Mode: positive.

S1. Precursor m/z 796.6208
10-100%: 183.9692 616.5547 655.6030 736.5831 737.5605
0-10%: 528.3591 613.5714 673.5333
Best ion formula, uncertain: C46H87NO7P+. Some main peaks are unassigned, so the spectrum may be mixed. Observed at 3646 s.

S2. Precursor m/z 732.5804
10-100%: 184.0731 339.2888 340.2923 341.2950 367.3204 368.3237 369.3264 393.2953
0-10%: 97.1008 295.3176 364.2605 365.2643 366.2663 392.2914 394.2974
Best ion formula, uncertain: C41H81NO7P+. The selected precursor is its M+2 isotope peak. Confidence 0.61. Observed at 3647 s.

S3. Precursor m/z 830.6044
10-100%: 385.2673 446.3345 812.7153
Ion formula C49H85NO7P+; adduct and structure open. This scan alone may not settle the call. Observed at 3652 s.

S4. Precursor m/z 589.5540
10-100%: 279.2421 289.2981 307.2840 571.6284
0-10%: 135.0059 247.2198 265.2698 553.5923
Ion formula C39H73O3+; adduct and structure open. This scan alone may not settle the call. Some main peaks are unassigned, so the spectrum may be mixed. Observed at 3653 s.

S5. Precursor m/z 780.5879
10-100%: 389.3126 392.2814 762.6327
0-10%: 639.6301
Ion formula C45H83NO7P+; adduct and structure open. This scan alone may not settle the call. Confidence 0.93. Observed at 3656 s.

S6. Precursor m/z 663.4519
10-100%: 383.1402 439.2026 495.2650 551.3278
Likely Tris(2,4-di-tert-butylphenyl)phosphate, CC(C)(C)c1ccc(OP(=O)(Oc2ccc(C(C)(C)C)cc2C(C)(C)C)Oc2ccc(C(C)(C)C)cc2C(C)(C)C)c(C(C)(C)C)c1 or a close isomer (C42H63O4P, [M+H]+). Confidence 0.83. Observed at 3659 s.
Annotated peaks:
383.1402 = C22H24O4P+
439.2026 = C26H32O4P+
495.2650 = C30H40O4P+
551.3278 = C34H48O4P+
Ranked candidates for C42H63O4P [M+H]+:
Tris(2,4-di-tert-butylphenyl)phosphate, CC(C)(C)c1ccc(OP(=O)(Oc2ccc(C(C)(C)C)cc2C(C)(C)C)Oc2ccc(C(C)(C)C)cc2C(C)(C)C)c(C(C)(C)C)c1 0.43
tris(3,5-ditert-butylphenyl) phosphate, CC(C)(C)c1cc(OP(=O)(Oc2cc(C(C)(C)C)cc(C(C)(C)C)c2)Oc2cc(C(C)(C)C)cc(C(C)(C)C)c2)cc(C(C)(C)C)c1 0.03
not listed 0.54

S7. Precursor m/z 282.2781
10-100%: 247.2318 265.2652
Best ion formula, uncertain: C18H36NO+. Some main peaks are unassigned, so the spectrum may be mixed. Observed at 3665 s.

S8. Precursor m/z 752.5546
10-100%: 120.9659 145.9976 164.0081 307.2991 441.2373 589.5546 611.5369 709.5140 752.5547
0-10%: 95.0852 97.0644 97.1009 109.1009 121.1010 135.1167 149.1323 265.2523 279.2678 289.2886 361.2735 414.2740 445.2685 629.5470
A weak lead: PE O-36:2, C41H80NO7P, [M+Na]+. Another ion of the same compound would help confirm this. Confidence 0.68. Observed at 3668 s.
Annotated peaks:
95.0852 = C7H11+
97.0644 = C6H9O+
97.1009 = C7H13+
109.1009 = C8H13+
121.1010 = C9H13+
135.1167 = C10H15+
145.9976 = C2H6NNaO3P+
149.1323 = C11H17+
164.0081 = C2H8NNaO4P+
265.2523 = C18H33O+
279.2678 = C19H35O+
289.2886 = C21H37+
307.2991 = C21H39O+
361.2735 = C23H37O3+
441.2373 = C21H39NaO6P+
611.5369 = C39H72NaO3+
629.5470 = C39H74NaO4+
709.5140 = C39H75NaO7P+
752.5547 = precursor

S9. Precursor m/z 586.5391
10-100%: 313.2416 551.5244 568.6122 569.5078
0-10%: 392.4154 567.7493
Ion formula C35H72NO5+; adduct and structure open. This scan alone may not settle the call. Observed at 3669 s.

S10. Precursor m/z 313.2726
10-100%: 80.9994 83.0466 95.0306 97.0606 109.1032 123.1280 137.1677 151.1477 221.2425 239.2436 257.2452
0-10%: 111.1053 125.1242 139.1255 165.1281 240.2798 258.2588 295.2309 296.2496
Best ion formula, uncertain: C19H37O3+. This scan alone may not settle the call. Observed at 3672 s.

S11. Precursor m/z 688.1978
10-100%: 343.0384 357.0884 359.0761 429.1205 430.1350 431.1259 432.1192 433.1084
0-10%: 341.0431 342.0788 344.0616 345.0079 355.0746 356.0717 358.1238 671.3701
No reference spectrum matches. Candidate ion formulas, none certain: C34H35NNaO13+ (score 0.11, explains 94%). Observed at 3682 s.

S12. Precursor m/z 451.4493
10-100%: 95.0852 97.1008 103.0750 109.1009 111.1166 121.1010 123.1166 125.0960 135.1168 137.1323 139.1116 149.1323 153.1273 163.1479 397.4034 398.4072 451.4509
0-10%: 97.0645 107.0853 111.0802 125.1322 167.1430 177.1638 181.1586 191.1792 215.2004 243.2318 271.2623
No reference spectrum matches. Candidate ion formulas, none certain: C30H59O2+ (score 0.85, explains 97%). Assuming C30H59O2+: peaks explained: 397.4034 C26H53O2+, 271.2623 C17H35O2+, 243.2318 C15H31O2+, 215.2004 C13H27O2+, 191.1792 C14H23+, 181.1586 C12H21O+, 177.1638 C13H21+, 167.1430 C11H19O+, 163.1479 C12H19+, 153.1273 C10H17O+, 149.1323 C11H17+, 139.1116 C9H15O+, 137.1323 C10H17+, 135.1168 C10H15+, 125.1322 C9H17+, 125.0960 C8H13O+, 123.1166 C9H15+, 121.1010 C9H13+, 111.1166 C8H15+, 111.0802 C7H11O+, 109.1009 C8H13+, 107.0853 C8H11+, 103.0750 C5H11O2+, 97.1008 C7H13+, 97.0645 C6H9O+, 95.0852 C7H11+. Observed at 3683 s.

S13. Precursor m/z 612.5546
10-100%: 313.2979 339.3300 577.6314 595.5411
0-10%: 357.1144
Best ion formula, uncertain: C37H74NO5+. Some main peaks are unassigned, so the spectrum may be mixed. Observed at 3684 s.

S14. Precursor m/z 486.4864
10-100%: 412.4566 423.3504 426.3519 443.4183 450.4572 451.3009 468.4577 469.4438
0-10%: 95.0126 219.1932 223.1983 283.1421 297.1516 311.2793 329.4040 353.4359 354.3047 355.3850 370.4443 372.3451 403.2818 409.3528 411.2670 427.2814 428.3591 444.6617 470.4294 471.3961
Best ion formula, uncertain: C30H64NO3+. This scan alone may not settle the call. Observed at 3687 s.

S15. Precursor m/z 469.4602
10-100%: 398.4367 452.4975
Best ion formula, uncertain: C30H61O3+. Another ion of the same compound would help confirm this. Some main peaks are unassigned, so the spectrum may be mixed. Observed at 3691 s.

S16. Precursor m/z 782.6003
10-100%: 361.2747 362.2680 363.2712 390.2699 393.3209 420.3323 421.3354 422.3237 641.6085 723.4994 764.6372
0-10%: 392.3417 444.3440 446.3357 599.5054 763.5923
Best ion formula, uncertain: C45H85NO7P+. This scan alone may not settle the call. Observed at 3695 s.

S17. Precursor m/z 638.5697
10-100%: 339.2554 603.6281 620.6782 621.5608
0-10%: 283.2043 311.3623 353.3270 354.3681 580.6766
Best ion formula, uncertain: C39H76NO5+. Some main peaks are unassigned, so the spectrum may be mixed. Observed at 3703 s.

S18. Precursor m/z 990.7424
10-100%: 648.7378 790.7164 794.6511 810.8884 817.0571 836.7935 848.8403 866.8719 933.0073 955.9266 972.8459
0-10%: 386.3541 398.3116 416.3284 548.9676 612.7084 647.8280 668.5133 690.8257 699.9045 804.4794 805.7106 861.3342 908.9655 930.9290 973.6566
Best ion formula, uncertain: C54H104NO14+. Another ion of the same compound would help confirm this. Observed at 3704 s.

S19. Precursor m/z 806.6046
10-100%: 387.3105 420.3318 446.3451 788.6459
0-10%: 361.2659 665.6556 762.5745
Ion formula C47H85NO7P+; adduct and structure open. This scan alone may not settle the call. Observed at 3712 s.

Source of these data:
Organism or sample type: Homo sapiens
MS platform: LTQ Orbitrap Velos
Sample: treatment: icMERS-CoV infection; time: 7 hours; method: lipidomics, positive mode; material: Calu-3 2B4 cells
Project: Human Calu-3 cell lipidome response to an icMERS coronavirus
